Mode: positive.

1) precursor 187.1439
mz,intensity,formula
84.0444,35,C4H6NO+ (C5H13NO lost)
86.0964,42,C5H12N+ (C4H7NO2 lost)
98.0602,14,C5H8NO+ (C4H11NO lost)
126.0549,100,
128.0704,16,C6H10NO2+ (C3H9N lost)
128.1069,45,C7H14NO+ (C2H5NO lost)
144.0654,20,
145.1334,43,C7H17N2O+ (C2H2O lost)
146.0811,34,
187.1448,15,C9H19N2O2+ precursor
Interpretation: Ion C9H19N2O2+, likely [M+H]+ of C9H18N2O2; structure open. Class: Carboxylic acids and derivatives. Estimated probability 0.95. Retention 8.6 min.
Possible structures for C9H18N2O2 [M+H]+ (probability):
- N-(5-acetamidopentyl)acetamide, CC(=O)NCCCCCNC(C)=O (0.23)
- other (0.77)

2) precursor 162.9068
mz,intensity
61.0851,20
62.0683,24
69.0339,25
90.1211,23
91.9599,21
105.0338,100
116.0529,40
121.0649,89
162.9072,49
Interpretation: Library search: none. No confident formula. Retention 8.4 min.

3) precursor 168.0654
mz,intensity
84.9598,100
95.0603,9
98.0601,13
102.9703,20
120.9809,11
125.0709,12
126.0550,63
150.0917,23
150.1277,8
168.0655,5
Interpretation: Composition C8H10NO3+; not identified further. Some main peaks are unassigned, so the spectrum may be mixed. Retention 8.6 min.

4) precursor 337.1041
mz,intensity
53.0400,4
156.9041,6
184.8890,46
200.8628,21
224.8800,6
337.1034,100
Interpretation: Composition C18H18NaO5+; not identified further. Another ion of the same compound would help confirm this. Retention 8.4 min.

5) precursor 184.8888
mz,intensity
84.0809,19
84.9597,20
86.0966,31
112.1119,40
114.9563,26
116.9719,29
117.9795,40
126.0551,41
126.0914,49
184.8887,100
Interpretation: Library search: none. No confident formula. Retention 8.4 min.

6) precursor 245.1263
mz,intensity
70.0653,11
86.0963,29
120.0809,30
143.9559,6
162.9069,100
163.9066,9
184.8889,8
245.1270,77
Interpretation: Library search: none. No confident formula. Small ions: 120.0809 C8H10N+, 86.0963 C5H12N+, 70.0653 C4H8N+. Often a marker: 120.0809 (phenylalanine immonium), 86.0963 (leucine or isoleucine immonium); isomers are possible. Retention 8.5 min.

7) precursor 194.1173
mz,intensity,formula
58.0656,17,C3H8N+ (C8H8O2 lost)
89.0598,4,
98.0599,4,C5H8NO+ (C6H8O lost)
107.0489,2,C7H7O+ (C4H9NO lost)
112.1119,2,C7H14N+ (C4H2O2 lost)
135.0439,54,C8H7O2+ (C3H9N lost)
194.1174,100,C11H16NO2+ precursor
Interpretation: [M]+ of C11H16NO2; best candidate, uncertain: (4-carboxyphenyl)methyl-trimethylazanium, C[N+](C)(C)Cc1ccc(C(=O)O)cc1. Estimated probability 0.56. Retention 8.5 min.
Possible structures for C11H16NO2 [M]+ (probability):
- (4-carboxyphenyl)methyl-trimethylazanium, C[N+](C)(C)Cc1ccc(C(=O)O)cc1 (0.56)
- (3-carboxyphenyl)methyl-trimethylazanium, C[N+](C)(C)Cc1cccc(C(=O)O)c1 (0.06)
- other (0.38)

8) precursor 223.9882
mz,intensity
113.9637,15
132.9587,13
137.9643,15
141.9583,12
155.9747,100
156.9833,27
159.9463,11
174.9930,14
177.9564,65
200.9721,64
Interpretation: Reads as inorganic or metal-containing ion. Estimated probability 0.80. Retention 8.4 min.

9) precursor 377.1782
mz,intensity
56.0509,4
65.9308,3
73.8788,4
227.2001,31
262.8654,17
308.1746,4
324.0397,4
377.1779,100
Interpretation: Best ion formula, uncertain: C15H30NaO9+. Another ion of the same compound would help confirm this. Retention 8.5 min.

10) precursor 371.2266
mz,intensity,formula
73.0287,5,C3H5O2+
89.0597,100,C4H9O2+ from *CCOCCO
133.0858,53,C6H13O3+ from *CCOCCOCCO
177.1120,11,C8H17O4+ from *CCOCCOCCOCCO
184.8888,28,
Interpretation: Likely Octaethylene glycol, OCCOCCOCCOCCOCCOCCOCCOCCO (C16H34O9, [M+H]+). Class: Organooxygen compounds. Estimated probability 0.89. Retention 8.4 min.
Possible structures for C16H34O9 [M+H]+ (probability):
- Octaethylene glycol, OCCOCCOCCOCCOCCOCCOCCOCCO (0.89)
- other (0.11)

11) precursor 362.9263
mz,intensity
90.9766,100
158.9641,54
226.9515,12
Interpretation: Reads as salt cluster ion (C5H5O10Na6+). Estimated probability 0.94. Retention 8.6 min.

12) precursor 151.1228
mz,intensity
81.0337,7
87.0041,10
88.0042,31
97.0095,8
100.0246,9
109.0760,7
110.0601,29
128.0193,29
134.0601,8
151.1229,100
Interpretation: Best ion formula, uncertain: C9H15N2+. Retention 8.4 min.

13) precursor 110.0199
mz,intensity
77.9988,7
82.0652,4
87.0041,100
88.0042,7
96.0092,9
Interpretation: Reads as magnesium adduct ion (MgC2H4N3O+). This scan alone may not settle the call. Estimated probability 0.89. Retention 8.6 min.

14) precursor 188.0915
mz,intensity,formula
82.0652,26,C5H8N+ (C3H6O4 lost)
86.0965,38,C5H12N+ (C3H2O4 lost)
101.0599,24,C5H9O2+ (C3H5NO2 lost)
118.0861,20,C5H12NO2+ (C3H2O2 lost)
128.0704,38,C6H10NO2+ (C2H4O2 lost)
128.1071,28,
142.1226,42,
142.1588,42,
145.1338,25,
146.0812,100,C6H12NO3+ (C2H2O lost)
Interpretation: Ion C8H14NO4+, likely [M+H]+ of C8H13NO4; structure open. Estimated probability 0.77. Retention 8.4 min.

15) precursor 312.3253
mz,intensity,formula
57.0705,4,C4H9+
71.0860,2,C5H11+
88.0756,22,C4H10NO+
89.0593,2,
90.9766,12,
107.9667,3,
176.0660,4,
253.9319,3,
312.3252,100,C20H42NO+ precursor
Interpretation: Best ion formula, uncertain: C20H42NO+. Estimated probability 0.74. Retention 8.6 min.
Possible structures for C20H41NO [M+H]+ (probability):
- 4-hexadecylmorpholine, CCCCCCCCCCCCCCCCN1CCOCC1 (0.06)
- N-hexadecylbutanamide, CCCCCCCCCCCCCCCCNC(=O)CCC (0.04)
- other (0.90)

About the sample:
Mass spectrometer: Q Exactive
Study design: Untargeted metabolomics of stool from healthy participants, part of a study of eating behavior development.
Run type: blank
Method: C18 RP-UHPLC, Q Exactive, positive mode
Project: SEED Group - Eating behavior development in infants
Tags: Metabolomics
